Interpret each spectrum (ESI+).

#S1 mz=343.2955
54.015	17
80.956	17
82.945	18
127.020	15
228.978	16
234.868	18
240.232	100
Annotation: The ion is C19H39N2O3+. Eluted at 2.6 min. Collision energy 23.

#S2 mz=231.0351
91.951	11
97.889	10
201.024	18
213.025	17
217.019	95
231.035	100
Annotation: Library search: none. Ranked ion formulas (unconfirmed): C9H12ClN2OS+ (73% of fragment height). Top candidate: [M+H]+ of C9H11ClN2OS. Under C9H12ClN2OS+: assigned ions: 217.019 C8H10ClN2OS+, 213.025 C9H10ClN2S+, 201.024 C8H10ClN2S+. Mass differences fit H2O to 213.025, CH2O to 201.024. Eluted at 2.6 min. Collision energy 23.

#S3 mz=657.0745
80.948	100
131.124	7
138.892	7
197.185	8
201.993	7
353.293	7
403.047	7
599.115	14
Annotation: Likely inorganic or metal-containing ion. A better scan would help confirm this. Estimated probability 0.78. Eluted at 2.6 min. Collision energy 23.

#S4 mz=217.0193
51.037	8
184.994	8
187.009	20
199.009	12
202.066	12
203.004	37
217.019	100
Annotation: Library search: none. Ranked ion formulas (unconfirmed): C8H10ClN2OS+ (73% of fragment height). Top candidate: [M+H]+ of C8H9ClN2OS. Under C8H10ClN2OS+: fragments: 203.004 C7H8ClN2OS+, 199.009 C8H8ClN2S+, 187.009 C7H8ClN2S+, 184.994 C7H6ClN2S+. Mass differences fit H2O to 199.009, CH2O to 187.009, CH4O to 184.994. Eluted at 2.6 min. Collision energy 23.

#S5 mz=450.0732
87.044	32 (C4H7O2+ (*CCOC(C)=O))
131.106	4
132.081	8 (C9H10N+)
153.102	4 (C8H13N2O+)
170.118	4
385.336	4
390.052	68 (C17H14Cl2N5O2+ loss of C2H4O2)
408.062	18 (C17H16Cl2N5O3+ loss of C2H2O)
409.046	17 (C17H15Cl2N4O4+ loss of C2H3N)
450.073	100 (C19H18Cl2N5O4+ precursor)
Annotation: Likely CC(=O)OCCN(CCC#N)c1ccc(N=Nc2c(Cl)cc([N+](=O)[O-])cc2Cl)cc1 (C19H17Cl2N5O4, [M+H]+). Likely class: Benzene and substituted derivatives. Estimated probability 0.77. Eluted at 2.6 min. Collision energy 23.
Possible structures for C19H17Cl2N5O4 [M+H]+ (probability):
- CC(=O)OCCN(CCC#N)c1ccc(N=Nc2c(Cl)cc([N+](=O)[O-])cc2Cl)cc1: 0.77
- not listed: 0.23

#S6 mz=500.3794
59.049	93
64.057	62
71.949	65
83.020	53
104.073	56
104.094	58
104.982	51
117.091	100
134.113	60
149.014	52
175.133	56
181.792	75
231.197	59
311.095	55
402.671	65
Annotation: Ion formula probably C24H54NO9+. A better scan would help confirm this. Eluted at 2.7 min. Collision energy 23.

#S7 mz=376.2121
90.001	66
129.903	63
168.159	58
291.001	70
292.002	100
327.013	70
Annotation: Ion formula probably C21H30NO5+. This ion alone may not settle the call. Some main peaks are unassigned, so the spectrum may be mixed. Eluted at 2.7 min. Collision energy 23.

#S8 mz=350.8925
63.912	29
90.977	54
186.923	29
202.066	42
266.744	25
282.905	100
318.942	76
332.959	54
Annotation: Likely inorganic or metal-containing ion. Estimated probability 0.80. Eluted at 2.7 min. Collision energy 23.

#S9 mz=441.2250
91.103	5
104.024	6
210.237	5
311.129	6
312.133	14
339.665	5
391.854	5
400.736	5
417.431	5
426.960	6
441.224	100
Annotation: Ion formula probably C24H34NaO6+. A better scan would help confirm this. Eluted at 2.7 min. Collision energy 23.

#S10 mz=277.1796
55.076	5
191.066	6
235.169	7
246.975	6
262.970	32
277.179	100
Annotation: The ion is C17H25O3+. A better scan would help confirm this. Eluted at 2.7 min. Collision energy 23.

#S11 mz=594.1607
577.133	100 (C30H25O12+ loss of NH3)
Annotation: Ion formula probably C30H28NO12+. Estimated probability 0.52. Eluted at 2.7 min. Collision energy 23.

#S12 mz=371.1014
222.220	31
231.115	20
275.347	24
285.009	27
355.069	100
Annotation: Likely siloxane background ion. A better scan would help confirm this. Estimated probability 0.93. Eluted at 2.7 min. Collision energy 23.

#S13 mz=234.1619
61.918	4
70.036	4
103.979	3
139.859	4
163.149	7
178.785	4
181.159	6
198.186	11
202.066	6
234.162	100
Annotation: Ion formula probably C12H25ClNO+. A better scan would help confirm this. Eluted at 2.7 min. Collision energy 23.

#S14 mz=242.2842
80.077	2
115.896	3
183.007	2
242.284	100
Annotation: Ion formula probably C16H36N+. Eluted at 2.7 min. Collision energy 23.

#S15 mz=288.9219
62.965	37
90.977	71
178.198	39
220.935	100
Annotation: Likely inorganic or metal-containing ion. Estimated probability 0.65. Eluted at 2.7 min. Collision energy 23.

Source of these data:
Source: Homo sapiens
MS platform: Thermo Orbitrap Exploris 240
This injection: strain: HFF-hTERT fibroblasts; time: 48 hours post infection; treatment: mock infection; material: cultured fibroblast cells; chromatography: Reversed phase; Phenomenex Kinetex C18 (100 x 2.1mm,2.6um)
Dataset: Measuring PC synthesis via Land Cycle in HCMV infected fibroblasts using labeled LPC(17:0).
